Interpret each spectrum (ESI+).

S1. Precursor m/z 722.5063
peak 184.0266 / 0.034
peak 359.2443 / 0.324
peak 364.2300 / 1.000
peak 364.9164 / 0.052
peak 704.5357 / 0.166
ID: Tentative composition C41H73NO7P+. A better scan would help confirm this. Observed at 2388 s.

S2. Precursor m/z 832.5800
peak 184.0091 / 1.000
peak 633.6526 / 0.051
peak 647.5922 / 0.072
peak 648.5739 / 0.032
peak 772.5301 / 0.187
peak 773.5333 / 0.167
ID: Tentative composition C46H84NNaO8P+. Another ion of the same compound would help confirm this. Observed at 2399 s.

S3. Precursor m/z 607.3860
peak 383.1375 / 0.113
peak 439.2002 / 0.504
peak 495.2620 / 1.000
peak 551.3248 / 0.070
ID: Likely formula C38H55O4P ([M+H]+, ion C38H56O4P+). Observed at 2404 s.
Annotated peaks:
551.3248 C34H48O4P+
495.2620 C30H40O4P+
439.2002 C26H32O4P+
383.1375 C22H24O4P+
Structure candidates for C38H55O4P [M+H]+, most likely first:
CC(C)(C)c1ccc(OP(=O)(Oc2ccc(C(C)(C)C)cc2C(C)(C)C)Oc2ccc(C(C)(C)C)cc2C(C)(C)C)cc1 (in silico) (16%)
(2-tert-butylphenyl) bis(2,4-ditert-butylphenyl) phosphate, CC(C)(C)c1ccc(OP(=O)(Oc2ccccc2C(C)(C)C)Oc2ccc(C(C)(C)C)cc2C(C)(C)C)c(C(C)(C)C)c1 (4%)
not listed (80%)

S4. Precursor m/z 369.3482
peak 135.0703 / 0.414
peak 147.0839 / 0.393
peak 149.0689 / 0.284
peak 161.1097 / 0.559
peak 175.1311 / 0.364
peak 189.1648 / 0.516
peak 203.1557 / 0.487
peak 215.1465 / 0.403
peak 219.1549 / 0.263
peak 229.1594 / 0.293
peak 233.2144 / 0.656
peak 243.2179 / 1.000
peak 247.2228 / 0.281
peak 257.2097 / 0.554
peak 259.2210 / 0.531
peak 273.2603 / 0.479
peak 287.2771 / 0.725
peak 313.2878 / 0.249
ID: Tentative composition C27H45+. A better scan would help confirm this. Some main peaks are unassigned, so the spectrum may be mixed. Observed at 2408 s.

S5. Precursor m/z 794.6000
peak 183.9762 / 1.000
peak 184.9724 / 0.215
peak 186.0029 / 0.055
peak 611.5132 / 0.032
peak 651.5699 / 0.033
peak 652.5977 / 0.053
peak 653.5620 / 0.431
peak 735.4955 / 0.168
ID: Likely formula C46H84NO7P ([M+H]+, ion C46H85NO7P+). A better scan would help confirm this. Observed at 2428 s.
Annotated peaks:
652.5977 C44H78NO2+

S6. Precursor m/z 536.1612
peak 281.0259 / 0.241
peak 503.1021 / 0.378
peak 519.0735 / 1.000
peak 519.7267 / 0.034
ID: Likely siloxane background ion. A better scan would help confirm this. Observed at 2460 s.

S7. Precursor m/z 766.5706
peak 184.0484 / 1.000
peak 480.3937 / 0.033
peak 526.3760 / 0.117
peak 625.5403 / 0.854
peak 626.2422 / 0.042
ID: Tentative composition C44H81NO7P+. A better scan would help confirm this. Observed at 2463 s.
Annotated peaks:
526.3760 C30H55O5P+•

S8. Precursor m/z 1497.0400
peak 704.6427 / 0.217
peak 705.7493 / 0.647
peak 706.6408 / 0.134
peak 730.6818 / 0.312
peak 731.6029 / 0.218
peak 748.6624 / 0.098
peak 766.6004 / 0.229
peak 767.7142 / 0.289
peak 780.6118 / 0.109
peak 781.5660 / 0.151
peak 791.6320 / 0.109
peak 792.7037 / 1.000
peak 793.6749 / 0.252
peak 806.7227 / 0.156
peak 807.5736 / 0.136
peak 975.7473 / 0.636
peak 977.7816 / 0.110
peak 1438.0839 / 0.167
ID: Tentative composition C83H152NO17P2+. Some main peaks are unassigned, so the spectrum may be mixed. Observed at 2481 s.

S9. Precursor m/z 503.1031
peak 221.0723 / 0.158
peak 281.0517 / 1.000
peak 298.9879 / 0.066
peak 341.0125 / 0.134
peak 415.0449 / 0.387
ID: Likely siloxane background ion. A better scan would help confirm this. Observed at 2485 s.

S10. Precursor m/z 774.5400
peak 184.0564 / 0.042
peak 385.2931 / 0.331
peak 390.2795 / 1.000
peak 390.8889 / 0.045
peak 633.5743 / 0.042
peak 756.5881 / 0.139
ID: Tentative composition C45H77NO7P+. A better scan would help confirm this. Observed at 2488 s.

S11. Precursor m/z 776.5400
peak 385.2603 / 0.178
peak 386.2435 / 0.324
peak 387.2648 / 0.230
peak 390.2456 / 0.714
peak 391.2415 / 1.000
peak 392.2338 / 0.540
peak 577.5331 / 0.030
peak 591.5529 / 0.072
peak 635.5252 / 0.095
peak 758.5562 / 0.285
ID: Tentative composition C45H77NO7P+. What was isolated is the M+2 isotope of that ion. Observed at 2494 s.

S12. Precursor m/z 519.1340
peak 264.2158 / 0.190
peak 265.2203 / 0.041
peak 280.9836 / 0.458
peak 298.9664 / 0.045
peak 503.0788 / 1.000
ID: Likely siloxane background ion. A better scan would help confirm this. Observed at 2495 s.

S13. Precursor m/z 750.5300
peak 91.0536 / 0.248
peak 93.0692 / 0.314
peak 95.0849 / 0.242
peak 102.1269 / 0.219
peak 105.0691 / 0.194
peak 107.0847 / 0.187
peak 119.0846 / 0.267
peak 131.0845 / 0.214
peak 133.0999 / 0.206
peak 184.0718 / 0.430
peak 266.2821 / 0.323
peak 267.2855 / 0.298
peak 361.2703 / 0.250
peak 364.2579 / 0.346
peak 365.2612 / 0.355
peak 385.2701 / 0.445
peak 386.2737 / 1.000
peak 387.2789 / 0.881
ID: Small ions: 133.0999 C10H13+, 131.0845 C10H11+, 119.0846 C9H11+, 107.0847 C8H11+, 105.0691 C8H9+, 102.1269 C6H16N+, 95.0849 C7H11+, 93.0692 C7H9+, 91.0536 C7H7+. Possible markers: 91.0536 (benzyl or tropylium). No formula scored well. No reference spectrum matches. Observed at 2534 s.

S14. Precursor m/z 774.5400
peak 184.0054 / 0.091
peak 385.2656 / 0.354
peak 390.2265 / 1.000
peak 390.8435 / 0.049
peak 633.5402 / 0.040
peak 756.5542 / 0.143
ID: Tentative composition C45H77NO7P+. A better scan would help confirm this. Observed at 2554 s.

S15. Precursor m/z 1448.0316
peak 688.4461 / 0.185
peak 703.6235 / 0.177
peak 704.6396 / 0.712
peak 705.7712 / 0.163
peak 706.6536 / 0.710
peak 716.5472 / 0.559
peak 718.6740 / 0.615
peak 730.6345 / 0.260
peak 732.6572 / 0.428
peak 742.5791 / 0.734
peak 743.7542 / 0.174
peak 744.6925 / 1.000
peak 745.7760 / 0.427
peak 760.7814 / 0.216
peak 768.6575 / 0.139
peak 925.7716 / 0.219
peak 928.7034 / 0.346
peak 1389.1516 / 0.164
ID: Tentative composition C82H149N2O14P2+. Another ion of the same compound would help confirm this. Some main peaks are unassigned, so the spectrum may be mixed. Observed at 2566 s.

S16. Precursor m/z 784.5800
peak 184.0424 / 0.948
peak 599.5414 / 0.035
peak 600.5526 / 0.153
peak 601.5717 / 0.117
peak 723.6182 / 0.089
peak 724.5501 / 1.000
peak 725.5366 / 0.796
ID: Tentative composition C44H83NO8P+. A better scan would help confirm this. Observed at 2578 s.

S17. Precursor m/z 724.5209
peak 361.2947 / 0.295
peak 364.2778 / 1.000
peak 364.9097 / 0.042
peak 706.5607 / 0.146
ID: Tentative composition C41H75NO7P+. A better scan would help confirm this. Observed at 2582 s.

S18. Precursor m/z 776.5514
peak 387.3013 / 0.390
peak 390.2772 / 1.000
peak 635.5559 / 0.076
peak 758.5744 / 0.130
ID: Composition C45H79NO7P+; not identified further. A better scan would help confirm this. Observed at 2599 s.
Annotated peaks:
390.2772 C27H36NO+
387.3013 C29H39+

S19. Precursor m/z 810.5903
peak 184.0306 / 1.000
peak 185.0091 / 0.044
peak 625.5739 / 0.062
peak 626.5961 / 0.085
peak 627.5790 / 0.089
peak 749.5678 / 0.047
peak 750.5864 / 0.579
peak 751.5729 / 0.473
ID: Likely the lipid PC 38:4 (C46H84NO8P, [M+H]+). Observed at 2606 s.
Annotated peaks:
750.5864 C45H83O6P+•
627.5790 C39H80O3P+
625.5739 C39H77O5+

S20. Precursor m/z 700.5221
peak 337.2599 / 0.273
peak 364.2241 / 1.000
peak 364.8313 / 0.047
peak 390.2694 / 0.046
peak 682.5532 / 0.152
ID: Tentative composition C39H75NO7P+. A better scan would help confirm this. Observed at 2618 s.
Annotated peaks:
364.2241 C24H30NO2+
337.2599 C20H35NO3+•

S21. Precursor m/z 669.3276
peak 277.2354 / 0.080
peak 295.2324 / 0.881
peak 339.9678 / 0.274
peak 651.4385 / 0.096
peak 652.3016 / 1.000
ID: Losses from the precursor: NH3 to 652.3016. Candidate ion formulas, none certain: C34H50N2NaO10+ 0.16. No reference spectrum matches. Observed at 2626 s.

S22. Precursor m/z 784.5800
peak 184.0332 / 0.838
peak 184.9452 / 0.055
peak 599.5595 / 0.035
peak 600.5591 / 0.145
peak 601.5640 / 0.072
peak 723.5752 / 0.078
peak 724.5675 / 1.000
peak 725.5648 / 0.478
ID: Tentative composition C44H83NO8P+. A better scan would help confirm this. Observed at 2642 s.

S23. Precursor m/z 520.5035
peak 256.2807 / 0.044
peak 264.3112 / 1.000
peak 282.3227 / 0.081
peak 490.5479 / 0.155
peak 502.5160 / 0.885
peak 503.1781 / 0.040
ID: Tentative composition C34H66NO2+. A better scan would help confirm this. Some main peaks are unassigned, so the spectrum may be mixed. Observed at 2643 s.

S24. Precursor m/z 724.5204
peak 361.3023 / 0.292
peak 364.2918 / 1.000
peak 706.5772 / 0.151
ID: Composition C41H75NO7P+; not identified further. A better scan would help confirm this. Observed at 2647 s.

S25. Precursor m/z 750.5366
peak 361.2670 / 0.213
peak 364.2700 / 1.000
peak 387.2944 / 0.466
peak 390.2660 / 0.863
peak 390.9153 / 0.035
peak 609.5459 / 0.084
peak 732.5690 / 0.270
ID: Composition C43H77NO7P+; not identified further. Likely class: Glycerophospholipids. A better scan would help confirm this. Observed at 2658 s.

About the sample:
Sample origin: Homo sapiens
Acquired on: LTQ Orbitrap Velos
Preparation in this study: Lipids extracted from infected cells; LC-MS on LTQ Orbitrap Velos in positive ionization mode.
Run details: treatment: icSARS-CoV infection; method: lipidomics, positive ionization, LTQ Orbitrap Velos; dose: MOI 5; strain: 2B4; time: 24 h post-infection; material: cells
Title: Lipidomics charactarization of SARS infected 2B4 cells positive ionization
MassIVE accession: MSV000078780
